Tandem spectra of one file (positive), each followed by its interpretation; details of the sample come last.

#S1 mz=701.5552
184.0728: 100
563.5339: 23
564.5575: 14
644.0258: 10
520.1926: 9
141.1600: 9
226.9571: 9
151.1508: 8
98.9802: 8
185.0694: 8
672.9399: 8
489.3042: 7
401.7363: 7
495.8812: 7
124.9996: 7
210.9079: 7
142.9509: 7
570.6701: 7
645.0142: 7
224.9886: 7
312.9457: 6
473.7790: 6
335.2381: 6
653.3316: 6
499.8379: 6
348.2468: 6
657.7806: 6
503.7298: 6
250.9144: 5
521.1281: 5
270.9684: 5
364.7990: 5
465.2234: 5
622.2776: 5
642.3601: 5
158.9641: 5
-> A weak lead: SM 34:2;O2, C39H77N2O6P, [M+H]+. A better scan would help confirm this. RT 12.1 min.
Assigned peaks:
  m/z 142.9509 C4O4P+
  m/z 184.0728 C5H15NO4P+
  m/z 489.3042 C24H46N2O6P+

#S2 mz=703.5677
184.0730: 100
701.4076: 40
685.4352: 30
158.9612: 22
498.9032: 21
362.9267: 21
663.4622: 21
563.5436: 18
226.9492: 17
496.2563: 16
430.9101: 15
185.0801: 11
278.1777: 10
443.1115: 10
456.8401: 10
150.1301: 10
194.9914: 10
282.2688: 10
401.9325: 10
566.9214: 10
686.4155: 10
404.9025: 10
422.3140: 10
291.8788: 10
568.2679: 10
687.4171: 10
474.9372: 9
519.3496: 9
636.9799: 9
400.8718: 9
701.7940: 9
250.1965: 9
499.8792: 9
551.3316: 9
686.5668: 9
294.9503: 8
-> Ion formula probably C39H78N2O6P+. The selected precursor is its M+2 isotope peak. RT 13.6 min.

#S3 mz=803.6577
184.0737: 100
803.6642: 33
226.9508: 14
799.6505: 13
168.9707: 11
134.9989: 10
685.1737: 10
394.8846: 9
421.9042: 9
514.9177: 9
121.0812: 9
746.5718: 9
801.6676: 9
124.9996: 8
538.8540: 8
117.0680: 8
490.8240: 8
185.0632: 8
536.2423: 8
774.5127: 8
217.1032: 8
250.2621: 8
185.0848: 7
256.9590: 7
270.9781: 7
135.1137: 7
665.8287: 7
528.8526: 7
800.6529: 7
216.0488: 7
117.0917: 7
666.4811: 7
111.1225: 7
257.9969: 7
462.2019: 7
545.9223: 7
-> Ion formula probably C45H92N2O7P+. A better scan would help confirm this. RT 13.0 min.
Assigned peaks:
  m/z 117.0680 C9H9+
  m/z 117.0917 C6H13O2+
  m/z 135.1137 C5H15N2O2+
  m/z 217.1032 C17H13+
  m/z 803.6642 C45H92N2O7P+ precursor

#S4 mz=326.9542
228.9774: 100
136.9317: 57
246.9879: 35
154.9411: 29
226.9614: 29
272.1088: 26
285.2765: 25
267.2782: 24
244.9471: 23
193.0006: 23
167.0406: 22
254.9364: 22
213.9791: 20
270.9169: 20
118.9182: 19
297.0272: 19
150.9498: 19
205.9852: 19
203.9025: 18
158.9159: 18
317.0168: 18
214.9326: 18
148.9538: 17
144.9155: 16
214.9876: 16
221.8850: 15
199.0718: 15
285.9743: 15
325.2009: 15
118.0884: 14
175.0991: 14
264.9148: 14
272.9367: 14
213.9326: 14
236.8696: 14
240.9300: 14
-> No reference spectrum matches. Formula: undetermined. Mass differences fit HPO3 to 246.9879, H3PO4 to 228.9774. RT 0.3 min.

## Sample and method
Source given for the study: mixed oral bacterial isolates
Acquired on: maXis
Preparation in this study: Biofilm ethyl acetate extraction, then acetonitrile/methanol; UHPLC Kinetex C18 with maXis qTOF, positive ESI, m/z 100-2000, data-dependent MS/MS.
Material: biofilm extract
Dataset: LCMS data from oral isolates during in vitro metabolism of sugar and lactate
Tags: oral bacteria
